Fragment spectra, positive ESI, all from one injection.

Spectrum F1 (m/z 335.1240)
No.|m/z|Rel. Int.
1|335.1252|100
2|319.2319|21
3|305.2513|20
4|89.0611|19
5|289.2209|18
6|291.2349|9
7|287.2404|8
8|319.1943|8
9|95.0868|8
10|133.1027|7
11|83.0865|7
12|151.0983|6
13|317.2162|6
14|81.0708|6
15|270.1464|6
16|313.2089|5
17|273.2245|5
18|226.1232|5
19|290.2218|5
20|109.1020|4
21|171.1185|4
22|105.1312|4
Best ion formula, uncertain: C16H19N2O6+. The call may need more than this one scan. It comes off at 6.9 min.

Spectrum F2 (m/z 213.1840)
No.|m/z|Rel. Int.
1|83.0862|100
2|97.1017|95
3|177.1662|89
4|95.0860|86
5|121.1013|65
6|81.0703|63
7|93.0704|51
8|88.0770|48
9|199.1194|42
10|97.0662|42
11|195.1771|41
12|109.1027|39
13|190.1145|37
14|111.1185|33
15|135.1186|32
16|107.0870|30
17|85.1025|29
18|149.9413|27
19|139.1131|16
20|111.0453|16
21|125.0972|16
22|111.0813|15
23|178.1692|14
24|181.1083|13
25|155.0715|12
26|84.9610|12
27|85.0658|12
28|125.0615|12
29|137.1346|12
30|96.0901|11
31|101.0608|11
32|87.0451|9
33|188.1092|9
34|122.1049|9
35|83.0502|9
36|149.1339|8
Fragments with one fitting formula: 139.1131 C9H15O+, 111.0813 C7H11O+, 97.1017 C7H13+, 95.0860 C7H11+, 87.0451 C4H7O2+, 85.0658 C5H9O+, 83.0862 C6H11+, 83.0502 C5H7O+, 81.0703 C6H9+. It comes off at 6.9 min.

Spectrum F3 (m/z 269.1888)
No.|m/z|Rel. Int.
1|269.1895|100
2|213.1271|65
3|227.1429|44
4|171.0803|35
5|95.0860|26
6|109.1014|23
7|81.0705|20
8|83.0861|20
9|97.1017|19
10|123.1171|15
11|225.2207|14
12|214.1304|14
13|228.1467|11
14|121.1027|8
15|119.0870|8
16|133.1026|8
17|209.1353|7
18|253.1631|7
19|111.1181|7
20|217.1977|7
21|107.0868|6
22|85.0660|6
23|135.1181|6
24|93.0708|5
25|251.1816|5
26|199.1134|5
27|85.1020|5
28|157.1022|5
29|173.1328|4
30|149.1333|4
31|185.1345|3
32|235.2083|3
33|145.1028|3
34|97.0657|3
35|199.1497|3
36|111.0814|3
Neutral losses: C3H6 to 227.1429, C4H8 to 213.1271. Fragments with one fitting formula: 173.1328 C13H17+, 149.1333 C11H17+, 135.1181 C10H15+, 133.1026 C10H13+, 123.1171 C9H15+, 111.1181 C8H15+, 109.1014 C8H13+, 107.0868 C8H11+, 97.1017 C7H13+, 95.0860 C7H11+, 93.0708 C7H9+, 85.1020 C6H13+, 85.0660 C5H9O+, 83.0861 C6H11+, 81.0705 C6H9+. It comes off at 6.9 min.

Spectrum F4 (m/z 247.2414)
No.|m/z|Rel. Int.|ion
1|124.0870|100|
2|135.1168|20|C10H15+
3|121.1013|17|C9H13+
4|229.1949|15|
5|95.0859|14|C7H11+
6|81.0704|12|C6H9+
7|149.1324|12|C11H17+ loss of C7H14
8|109.1014|12|C8H13+
9|107.0858|12|C8H11+
10|93.0704|11|C7H9+
11|163.1480|10|C12H19+ loss of C6H12
12|125.0904|7|
13|123.1168|6|C9H15+
14|177.1635|5|
15|137.1325|5|C10H17+
16|79.0548|5|C6H7+
17|133.1011|4|C10H13+
18|173.1327|4|
19|191.1797|4|C14H23+ loss of C4H8
Composition C18H31+; not identified further. It comes off at 6.9 min.
Ranked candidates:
  octadeca-7,9,12-trien-6-ol, CCCCCC=CCC=CC=CC(O)CCCCC as [M+H-H2O]+, p=0.16
  octadeca-9,12,15-trien-8-ol, CCC=CCC=CCC=CC(O)CCCCCCC as [M+H-H2O]+, p=0.08
  octadeca-3,6,9,12-tetraene, CCC=CCC=CCC=CCC=CCCCCC as [M+H]+, p=0.06
  other, p=0.70

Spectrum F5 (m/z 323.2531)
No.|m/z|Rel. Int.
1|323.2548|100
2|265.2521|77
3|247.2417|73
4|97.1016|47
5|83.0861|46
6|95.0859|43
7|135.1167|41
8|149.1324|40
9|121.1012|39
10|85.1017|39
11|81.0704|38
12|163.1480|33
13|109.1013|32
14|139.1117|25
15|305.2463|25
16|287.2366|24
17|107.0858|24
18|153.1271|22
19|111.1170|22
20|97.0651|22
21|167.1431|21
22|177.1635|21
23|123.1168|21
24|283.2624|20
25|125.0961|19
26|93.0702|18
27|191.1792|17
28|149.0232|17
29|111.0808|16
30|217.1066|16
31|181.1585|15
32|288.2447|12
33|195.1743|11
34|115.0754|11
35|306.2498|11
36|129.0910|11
Fragments with one fitting formula: 149.1324 C11H17+, 135.1167 C10H15+, 123.1168 C9H15+, 121.1012 C9H13+, 111.1170 C8H15+, 109.1013 C8H13+, 107.0858 C8H11+, 97.1016 C7H13+, 95.0859 C7H11+, 93.0702 C7H9+, 85.1017 C6H13+, 83.0861 C6H11+, 81.0704 C6H9+. It comes off at 6.9 min.

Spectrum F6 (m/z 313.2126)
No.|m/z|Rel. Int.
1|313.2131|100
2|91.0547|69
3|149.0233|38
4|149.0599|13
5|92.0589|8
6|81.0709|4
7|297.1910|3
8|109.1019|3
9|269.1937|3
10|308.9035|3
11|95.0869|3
Fragments with one fitting formula: 91.0547 C7H7+, 81.0709 C6H9+. It comes off at 6.9 min.

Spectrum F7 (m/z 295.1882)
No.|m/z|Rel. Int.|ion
1|295.1898|100|C15H28NaO4+ precursor
2|95.0860|27|C7H11+
3|81.0711|22|C6H9+
4|135.1187|18|
5|83.0869|17|C6H11+
6|109.1025|15|C8H13+
7|90.9779|15|
8|219.2142|14|
9|237.2249|14|
10|277.2203|13|
11|279.2369|13|
12|107.0866|12|C8H11+
13|121.1023|10|C9H13+
14|163.1494|8|C12H19+
15|123.1184|7|C9H15+
16|250.9413|6|
17|232.9298|6|
18|97.1022|5|C7H13+
19|93.0707|5|C7H9+
20|149.1338|5|C11H17+
21|125.0967|5|C8H13O+
22|111.0818|5|C7H11O+
23|139.1125|5|C9H15O+
24|85.1021|4|C6H13+
25|127.0168|4|
26|261.2286|4|
27|221.1194|4|
28|181.1191|4|
29|109.0953|4|
30|80.9490|3|
31|111.1180|3|C8H15+
32|81.0670|3|
Best ion formula, uncertain: C15H28NaO4+. This ion alone may not settle the call. It comes off at 7.0 min.

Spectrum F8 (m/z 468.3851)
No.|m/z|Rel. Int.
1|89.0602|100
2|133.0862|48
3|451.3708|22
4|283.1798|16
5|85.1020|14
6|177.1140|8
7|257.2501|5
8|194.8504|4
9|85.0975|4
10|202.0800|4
Fragments with one fitting formula: 89.0602 C4H9O2+, 85.1020 C6H13+. It comes off at 7.0 min.

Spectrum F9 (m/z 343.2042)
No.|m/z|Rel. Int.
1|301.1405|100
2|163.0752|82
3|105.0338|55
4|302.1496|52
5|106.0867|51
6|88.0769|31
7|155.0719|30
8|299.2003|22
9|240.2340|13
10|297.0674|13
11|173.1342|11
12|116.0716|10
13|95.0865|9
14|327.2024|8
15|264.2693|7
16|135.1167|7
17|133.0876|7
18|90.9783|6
Fragments with one fitting formula: 135.1167 C10H15+, 116.0716 C5H10NO2+, 106.0867 C4H12NO2+, 95.0865 C7H11+, 88.0769 C4H10NO+. It comes off at 7.0 min.

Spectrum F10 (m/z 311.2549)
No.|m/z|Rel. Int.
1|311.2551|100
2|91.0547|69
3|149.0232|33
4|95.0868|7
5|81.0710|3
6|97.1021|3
Fragments with one fitting formula: 95.0868 C7H11+, 91.0547 C7H7+. It comes off at 7.0 min.

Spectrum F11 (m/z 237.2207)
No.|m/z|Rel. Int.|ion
1|95.0860|100|C7H11+
2|237.2209|91|C16H29O+ precursor
3|105.0340|68|
4|109.1014|64|C8H13+
5|133.1043|50|
6|121.1012|49|C9H13+
7|81.0705|48|C6H9+
8|123.1183|41|C9H15+
9|83.0868|39|C6H11+
10|97.1026|37|C7H13+
11|91.0587|35|
12|219.2140|35|
13|89.0611|30|
14|135.1181|30|C10H15+
15|210.9252|29|
16|149.1344|29|
17|192.9138|28|
18|137.1330|21|C10H17+
19|107.0862|16|C8H11+
20|133.0871|15|
21|93.0711|15|C7H9+
22|215.1844|13|
23|85.0295|13|
24|85.1023|13|C6H13+
25|193.1966|11|C14H25+ loss of C2H4O
26|115.0953|11|
27|221.1178|10|
28|127.0758|9|
29|85.0657|9|C5H9O+
30|96.0902|9|
31|221.1916|9|C15H25O+ loss of CH4
32|183.0826|9|
33|161.0975|8|
34|203.1802|8|C15H23+ loss of CH6O
35|90.9778|8|
36|133.0665|8|
Composition C16H29O+; not identified further. This scan alone may not settle the call. It comes off at 7.0 min.

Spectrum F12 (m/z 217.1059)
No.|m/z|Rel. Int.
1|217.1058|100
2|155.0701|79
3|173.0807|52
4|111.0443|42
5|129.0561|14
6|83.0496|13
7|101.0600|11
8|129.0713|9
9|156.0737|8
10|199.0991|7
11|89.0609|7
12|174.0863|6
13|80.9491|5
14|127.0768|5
Fragments with one fitting formula: 89.0609 C4H9O2+, 83.0496 C5H7O+. It comes off at 7.0 min.

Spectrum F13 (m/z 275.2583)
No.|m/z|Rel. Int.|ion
1|89.0602|100|
2|107.0705|85|C4H11O3+
3|85.1016|34|C6H13+
4|231.2107|29|
5|257.2301|13|
6|235.1727|12|
7|123.1182|12|C9H15+
8|259.2093|11|
9|95.0867|10|C7H11+
10|109.1027|10|
11|121.1029|10|
12|135.1182|10|C10H15+
13|161.1345|10|
14|81.0712|9|C6H9+
15|175.1503|9|
16|217.1984|9|
17|189.1651|7|
18|133.1024|5|
19|99.9880|5|
20|187.1501|4|
21|93.0711|4|C7H9+
22|90.0641|4|
23|147.1180|4|
Ion C16H35O3+, likely [M+H]+ of C16H34O3; structure open. It comes off at 7.1 min.
Ranked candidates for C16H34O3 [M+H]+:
  2-(2-dodecoxyethoxy)ethanol, CCCCCCCCCCCCOCCOCCO, p=0.49
  other, p=0.51

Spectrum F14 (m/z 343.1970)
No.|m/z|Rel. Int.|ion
1|163.0753|100|C10H11O2+
2|301.1413|73|
3|105.0338|73|C7H5O+
4|299.2037|44|
5|302.1488|43|
6|240.2349|14|
7|106.0871|13|C4H12NO2+
8|164.0795|11|
9|299.1685|11|
10|155.0717|11|C8H11O3+
11|88.0767|10|C4H10NO+
12|133.0870|10|C6H13O3+
13|297.0661|9|
14|109.1020|9|C8H13+
15|111.0450|9|C6H7O2+
16|184.0750|8|
17|173.1338|8|C13H17+
18|254.1770|8|C14H24NO3+ loss of CH3N3O2
19|106.1438|8|
20|227.2405|7|
Best ion formula, uncertain: C15H27N4O5+. The call may need more than this one scan. It comes off at 7.1 min.

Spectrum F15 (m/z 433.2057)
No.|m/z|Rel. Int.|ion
1|155.0701|100|C8H11O3+
2|433.2062|37|C20H33O10+ precursor
3|173.0807|22|C8H13O4+
4|111.0443|14|C6H7O2+
5|217.1070|14|C10H17O5+
6|156.0734|9|
7|389.1801|8|
8|83.0497|7|C5H7O+
9|129.0548|5|C6H9O3+
10|127.0756|5|C7H11O2+
[2M+H]+ of C10H16O5; best candidate, uncertain: Lactone G (AA-DEG), O=C1CCCCC(=O)OCCOCCO1. This ion alone may not settle the call. It comes off at 7.1 min.

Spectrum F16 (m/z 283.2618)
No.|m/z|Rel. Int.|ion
1|83.0860|100|C6H11+
2|95.0859|82|C7H11+
3|81.0704|80|C6H9+
4|97.1015|77|C7H13+
5|135.1167|62|C10H15+
6|247.2418|60|
7|149.1323|57|C11H17+
8|109.1015|53|C8H13+
9|121.1012|52|C9H13+
10|85.1017|49|C6H13+
11|107.0858|46|C8H11+
12|163.1480|38|
13|265.2520|37|
14|111.1169|36|C8H15+
15|97.0652|35|C6H9O+
16|93.0704|33|C7H9+
17|111.0806|31|C7H11O+
18|139.1116|31|C9H15O+
19|123.1169|30|C9H15+
20|177.1639|27|
21|125.0961|23|C8H13O+
22|153.1273|22|C10H17O+
23|248.2446|19|
24|191.1793|19|
25|167.1430|17|C11H19O+
26|175.1120|14|
27|79.0549|14|C6H7+
28|223.1509|11|
29|137.1340|11|C10H17+
30|115.0768|11|C6H11O2+
31|181.1609|11|
32|266.2591|11|
33|82.0744|11|
34|159.1188|11|
35|195.1775|11|
36|129.0926|9|C7H13O2+
Ion C18H35O2+, likely [M+H]+ of C18H34O2; structure open. Class: Fatty Acyls. It comes off at 7.1 min.

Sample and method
Sample origin: Homo sapiens
Instrument: Q Exactive
Preparation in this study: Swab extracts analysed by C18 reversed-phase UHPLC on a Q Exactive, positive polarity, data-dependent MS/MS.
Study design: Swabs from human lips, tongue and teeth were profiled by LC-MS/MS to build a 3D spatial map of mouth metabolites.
Method: C18 RP-UHPLC, Q Exactive, positive mode
Material: mouth swab
Dataset: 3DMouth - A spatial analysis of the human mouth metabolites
Keywords: Human, Swab, Mouth, Teeth
